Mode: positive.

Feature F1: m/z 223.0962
67.054|359 <C5H7+>
95.049|618 <C6H7O+>
129.138|999
149.023|190 <C8H5O3+ (C4H10O lost)>
What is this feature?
Tentative composition C12H15O4+. Retention 139 s.
Candidates for C12H14O4 [M+H]+, with the chance of each: 49% [(2E,4E)-hexa-2,4-dienoyl] (2E,4E)-hexa-2,4-dieneperoxoate, CC=CC=CC(=O)OOC(=O)C=CC=CC; 51% none of these

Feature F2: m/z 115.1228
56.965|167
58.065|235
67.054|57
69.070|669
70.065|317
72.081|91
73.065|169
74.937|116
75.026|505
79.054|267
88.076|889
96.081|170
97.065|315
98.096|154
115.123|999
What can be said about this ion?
The ion is C6H15N2+. Retention 138 s.

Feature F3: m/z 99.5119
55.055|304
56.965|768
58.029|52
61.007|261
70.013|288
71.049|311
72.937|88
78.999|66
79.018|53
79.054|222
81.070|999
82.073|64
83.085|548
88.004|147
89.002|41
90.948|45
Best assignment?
No confident formula. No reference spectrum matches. Retention 139 s.

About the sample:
The study covers: Aspergillaceae sp., Meruliaceae sp.
MS platform: Q Exactive Plus
Method: reverse phase LC-MS/MS, Q Exactive Plus
Material: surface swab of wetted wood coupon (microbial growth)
Extract: ethanol swab extract
Title: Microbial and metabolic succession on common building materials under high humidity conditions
